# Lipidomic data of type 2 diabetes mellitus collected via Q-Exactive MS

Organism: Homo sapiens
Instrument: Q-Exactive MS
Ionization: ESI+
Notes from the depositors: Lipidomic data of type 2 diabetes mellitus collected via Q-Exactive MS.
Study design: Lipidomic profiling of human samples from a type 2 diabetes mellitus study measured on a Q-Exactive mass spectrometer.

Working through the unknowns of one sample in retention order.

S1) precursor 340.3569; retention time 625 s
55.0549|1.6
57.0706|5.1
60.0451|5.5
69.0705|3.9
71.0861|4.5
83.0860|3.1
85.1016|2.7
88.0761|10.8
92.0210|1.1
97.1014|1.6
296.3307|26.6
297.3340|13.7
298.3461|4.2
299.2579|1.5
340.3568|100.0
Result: The ion is C22H46NO+.

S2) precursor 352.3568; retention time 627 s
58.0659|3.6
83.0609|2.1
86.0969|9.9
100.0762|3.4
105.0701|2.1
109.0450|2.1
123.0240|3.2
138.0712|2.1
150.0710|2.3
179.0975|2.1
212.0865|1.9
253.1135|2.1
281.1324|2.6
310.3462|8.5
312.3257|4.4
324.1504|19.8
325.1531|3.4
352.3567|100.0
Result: By mass alone: 105.0701 C8H9+, 100.0762 C5H10NO+, 86.0969 C5H12N+, 83.0609 C4H7N2+. Often a marker: 86.0969 (leucine or isoleucine immonium); isomers are possible.

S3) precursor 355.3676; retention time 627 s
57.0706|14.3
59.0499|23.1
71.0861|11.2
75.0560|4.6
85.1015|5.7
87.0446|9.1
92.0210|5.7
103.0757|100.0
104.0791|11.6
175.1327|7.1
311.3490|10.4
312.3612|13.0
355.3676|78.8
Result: The ion is C22H47N2O+. Another ion of the same compound would help confirm this.

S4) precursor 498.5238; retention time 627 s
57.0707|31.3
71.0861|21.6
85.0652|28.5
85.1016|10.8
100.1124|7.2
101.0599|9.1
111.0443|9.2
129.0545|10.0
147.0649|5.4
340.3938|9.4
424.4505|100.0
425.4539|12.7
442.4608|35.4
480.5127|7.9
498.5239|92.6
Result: The ion is C32H68NO2+.

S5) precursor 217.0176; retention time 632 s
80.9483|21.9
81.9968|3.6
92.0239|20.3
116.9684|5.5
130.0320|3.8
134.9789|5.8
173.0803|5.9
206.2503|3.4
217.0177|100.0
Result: Reads as inorganic or metal-containing ion. A better scan would help confirm this.

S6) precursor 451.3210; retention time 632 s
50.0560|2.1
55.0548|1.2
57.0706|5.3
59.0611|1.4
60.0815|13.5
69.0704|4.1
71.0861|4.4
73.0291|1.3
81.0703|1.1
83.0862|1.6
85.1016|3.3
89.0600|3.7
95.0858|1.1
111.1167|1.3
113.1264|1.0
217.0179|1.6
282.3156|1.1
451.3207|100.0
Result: By mass alone: 111.1167 C8H15+, 95.0858 C7H11+, 89.0600 C4H9O2+, 85.1016 C6H13+, 83.0862 C6H11+, 81.0703 C6H9+, 73.0291 C3H5O2+, 71.0861 C5H11+, 69.0704 C5H9+, 55.0548 C4H7+. Often a marker: 89.0600 (polyethylene glycol unit); isomers are possible.

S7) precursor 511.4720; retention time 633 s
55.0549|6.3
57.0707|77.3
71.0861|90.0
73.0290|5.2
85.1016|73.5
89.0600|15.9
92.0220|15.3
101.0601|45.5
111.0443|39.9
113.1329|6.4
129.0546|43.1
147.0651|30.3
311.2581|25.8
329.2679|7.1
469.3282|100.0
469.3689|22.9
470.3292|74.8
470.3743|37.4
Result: The ion is C32H63O4+. Likely class: Fatty Acyls.
Peak formulas, by exact mass: 311.2581 = C19H35O3+; 147.0651 = C6H11O4+; 129.0546 = C6H9O3+; 113.1329 = C8H17+; 111.0443 = C6H7O2+; 101.0601 = C5H9O2+; 85.1016 = C6H13+; 73.0290 = C3H5O2+; 71.0861 = C5H11+; 57.0707 = C4H9+; 55.0549 = C4H7+

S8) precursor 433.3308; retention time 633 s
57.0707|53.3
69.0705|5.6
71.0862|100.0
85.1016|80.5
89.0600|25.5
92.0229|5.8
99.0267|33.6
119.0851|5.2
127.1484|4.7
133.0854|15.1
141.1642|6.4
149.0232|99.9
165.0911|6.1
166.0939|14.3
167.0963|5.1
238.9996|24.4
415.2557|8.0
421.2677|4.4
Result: Likely formula C27H44O4 ([M+H]+, ion C27H45O4+). Likely class: Benzene and substituted derivatives.
Chance of each structure for C27H44O4 [M+H]+: CC(C)CCCCCCCOC(=O)c1ccccc1C(=O)OCCCCCCC(C)C 0.14; 2-O-decyl 1-O-nonyl benzene-1,2-dicarboxylate, CCCCCCCCCCOC(=O)c1ccccc1C(=O)OCCCCCCCCC 0.09; other 0.77
Peak formulas, by exact mass: 165.0911 = C10H13O2+; 149.0232 = C8H5O3+; 141.1642 = C10H21+; 127.1484 = C9H19+; 119.0851 = C9H11+; 85.1016 = C6H13+; 71.0862 = C5H11+; 69.0705 = C5H9+; 57.0707 = C4H9+

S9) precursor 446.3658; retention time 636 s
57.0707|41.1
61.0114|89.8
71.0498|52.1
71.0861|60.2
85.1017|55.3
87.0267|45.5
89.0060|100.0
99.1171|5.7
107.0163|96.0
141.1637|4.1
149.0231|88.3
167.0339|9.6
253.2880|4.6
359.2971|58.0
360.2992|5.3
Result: By mass alone: 99.1171 C7H15+, 85.1017 C6H13+, 71.0861 C5H11+, 71.0498 C4H7O+.

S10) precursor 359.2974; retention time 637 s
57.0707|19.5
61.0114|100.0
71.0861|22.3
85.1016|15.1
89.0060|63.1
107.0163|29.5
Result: Tentatively octadecyl 3-sulfanylpropanoate, CCCCCCCCCCCCCCCCCCOC(=O)CCS or a related isomer (C21H42O2S, [M+H]+).
Chance of each structure for C21H42O2S [M+H]+: octadecyl 3-sulfanylpropanoate, CCCCCCCCCCCCCCCCCCOC(=O)CCS 0.68; 3-octadecylsulfanylpropanoic acid, CCCCCCCCCCCCCCCCCCSCCC(=O)O 0.07; other 0.25
Peak formulas, by exact mass: 107.0163 = C3H7O2S+; 89.0060 = C3H5OS+; 85.1016 = C6H13+; 71.0861 = C5H11+; 61.0114 = C2H5S+; 57.0707 = C4H9+

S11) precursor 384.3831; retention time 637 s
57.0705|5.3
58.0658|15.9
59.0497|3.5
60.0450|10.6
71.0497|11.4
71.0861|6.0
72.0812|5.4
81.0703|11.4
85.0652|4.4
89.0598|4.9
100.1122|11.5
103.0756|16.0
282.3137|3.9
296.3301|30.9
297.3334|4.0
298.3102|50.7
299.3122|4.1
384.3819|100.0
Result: By mass alone: 103.0756 C5H11O2+, 100.1122 C6H14N+, 89.0598 C4H9O2+, 85.0652 C5H9O+, 81.0703 C6H9+, 72.0812 C4H10N+, 71.0861 C5H11+, 71.0497 C4H7O+, 60.0450 C2H6NO+, 59.0497 C3H7O+.

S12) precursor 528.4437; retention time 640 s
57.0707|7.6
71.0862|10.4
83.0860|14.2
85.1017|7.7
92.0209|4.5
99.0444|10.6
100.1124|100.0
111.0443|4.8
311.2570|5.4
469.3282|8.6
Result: Candidate ion formulas, none certain: C31H62NO3S+ 0.42. By mass alone: 100.1124 C6H14N+, 99.0444 C5H7O2+, 85.1017 C6H13+, 83.0860 C6H11+, 71.0862 C5H11+.

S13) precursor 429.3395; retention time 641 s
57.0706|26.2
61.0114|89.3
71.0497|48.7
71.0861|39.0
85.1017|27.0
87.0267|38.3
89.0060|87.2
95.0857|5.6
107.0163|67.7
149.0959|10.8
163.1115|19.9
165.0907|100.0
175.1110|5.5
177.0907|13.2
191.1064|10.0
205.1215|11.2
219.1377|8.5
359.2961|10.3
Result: By mass alone: 149.0959 C10H13O+, 95.0857 C7H11+, 85.1017 C6H13+, 71.0861 C5H11+, 71.0497 C4H7O+.

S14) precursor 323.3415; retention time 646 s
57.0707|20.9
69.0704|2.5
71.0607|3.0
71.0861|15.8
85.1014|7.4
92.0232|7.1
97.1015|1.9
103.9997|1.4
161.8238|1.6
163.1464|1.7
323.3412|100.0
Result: Likely formula C21H42N2 ([M+H]+, ion C21H43N2+).
Chance of each structure for C21H42N2 [M+H]+: 3-(octadecylamino)propanenitrile, CCCCCCCCCCCCCCCCCCNCCC#N 0.25; other 0.75
Peak formulas, by exact mass: 323.3412 = precursor; 97.1015 = C7H13+; 85.1014 = C6H13+; 71.0861 = C5H11+; 71.0607 = C3H7N2+; 69.0704 = C5H9+; 57.0707 = C4H9+

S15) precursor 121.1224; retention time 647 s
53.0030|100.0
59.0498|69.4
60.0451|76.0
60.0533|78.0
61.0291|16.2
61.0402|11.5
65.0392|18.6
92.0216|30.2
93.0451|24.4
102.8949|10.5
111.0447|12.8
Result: No annotation.

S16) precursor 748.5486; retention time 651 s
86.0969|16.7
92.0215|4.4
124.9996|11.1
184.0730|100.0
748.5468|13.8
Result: Probably PC 32:1;O, C40H78NO9P, as [M+H]+.
Peak formulas, by exact mass: 748.5468 = precursor; 184.0730 = C5H15NO4P+; 124.9996 = C2H6O4P+; 86.0969 = C5H12N+

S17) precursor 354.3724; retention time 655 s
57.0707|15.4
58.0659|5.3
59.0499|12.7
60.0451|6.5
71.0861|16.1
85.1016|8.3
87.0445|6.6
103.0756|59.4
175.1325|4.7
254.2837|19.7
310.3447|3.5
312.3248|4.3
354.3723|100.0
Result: By mass alone: 103.0756 C5H11O2+, 87.0445 C4H7O2+, 85.1016 C6H13+, 71.0861 C5H11+.

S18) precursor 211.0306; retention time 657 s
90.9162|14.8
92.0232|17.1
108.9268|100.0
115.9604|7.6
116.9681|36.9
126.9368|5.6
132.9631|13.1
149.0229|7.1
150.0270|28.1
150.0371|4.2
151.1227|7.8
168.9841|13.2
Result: Reads as inorganic or metal-containing ion.

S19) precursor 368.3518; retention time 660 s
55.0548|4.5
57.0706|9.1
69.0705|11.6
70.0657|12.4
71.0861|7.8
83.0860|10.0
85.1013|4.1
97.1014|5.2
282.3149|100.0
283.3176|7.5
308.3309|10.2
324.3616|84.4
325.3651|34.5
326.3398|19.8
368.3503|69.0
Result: Precursor loses C2H4O2 to 308.3309. By mass alone: 97.1014 C7H13+, 83.0860 C6H11+, 71.0861 C5H11+, 70.0657 C4H8N+, 69.0705 C5H9+.

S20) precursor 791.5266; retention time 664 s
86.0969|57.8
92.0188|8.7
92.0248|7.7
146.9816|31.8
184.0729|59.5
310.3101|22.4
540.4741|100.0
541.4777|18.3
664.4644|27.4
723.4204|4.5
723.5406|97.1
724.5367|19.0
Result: By mass alone: 92.0248 C4H2N3+, 86.0969 C5H12N+.

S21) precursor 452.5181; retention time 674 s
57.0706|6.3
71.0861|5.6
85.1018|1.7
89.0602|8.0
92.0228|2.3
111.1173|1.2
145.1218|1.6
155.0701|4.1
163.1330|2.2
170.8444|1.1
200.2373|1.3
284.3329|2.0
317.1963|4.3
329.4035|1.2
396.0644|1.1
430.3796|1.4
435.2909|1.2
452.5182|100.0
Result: By mass alone: 163.1330 C8H19O3+, 155.0701 C8H11O3+, 111.1173 C8H15+, 89.0602 C4H9O2+, 85.1018 C6H13+, 71.0861 C5H11+. Often a marker: 89.0602 (polyethylene glycol unit); isomers are possible.

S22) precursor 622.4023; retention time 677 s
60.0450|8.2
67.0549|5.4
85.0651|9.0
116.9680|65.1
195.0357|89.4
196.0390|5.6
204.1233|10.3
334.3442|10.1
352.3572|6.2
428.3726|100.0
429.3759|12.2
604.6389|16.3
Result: By mass alone: 85.0651 C5H9O+, 67.0549 C5H7+.

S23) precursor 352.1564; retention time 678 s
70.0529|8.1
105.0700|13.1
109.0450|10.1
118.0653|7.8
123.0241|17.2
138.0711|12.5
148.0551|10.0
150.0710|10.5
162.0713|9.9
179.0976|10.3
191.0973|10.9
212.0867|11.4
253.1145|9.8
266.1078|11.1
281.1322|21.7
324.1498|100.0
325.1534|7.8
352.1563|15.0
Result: By mass alone: 118.0653 C8H8N+, 105.0700 C8H9+.

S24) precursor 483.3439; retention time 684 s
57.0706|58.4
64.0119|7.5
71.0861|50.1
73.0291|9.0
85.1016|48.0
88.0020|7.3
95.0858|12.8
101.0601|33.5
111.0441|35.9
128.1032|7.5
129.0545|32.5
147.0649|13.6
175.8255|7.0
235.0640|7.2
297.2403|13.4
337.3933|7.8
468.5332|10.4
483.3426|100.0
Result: Likely formula C29H48O4 ([M+Na]+, ion C29H48NaO4+). Likely class: Benzene and substituted derivatives. Another ion of the same compound would help confirm this.
Peak formulas, by exact mass: 483.3426 = precursor; 297.2403 = C16H34NaO3+; 147.0649 = C6H11O4+; 129.0545 = C6H9O3+; 111.0441 = C6H7O2+; 101.0601 = C5H9O2+; 95.0858 = C7H11+; 85.1016 = C6H13+; 73.0291 = C3H5O2+; 71.0861 = C5H11+; 57.0706 = C4H9+

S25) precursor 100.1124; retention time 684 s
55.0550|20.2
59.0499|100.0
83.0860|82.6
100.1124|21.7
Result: The ion is C6H14N+.
Peak formulas, by exact mass: 100.1124 = precursor; 83.0860 = C6H11+ loss of NH3; 55.0550 = C4H7+ loss of C2H7N
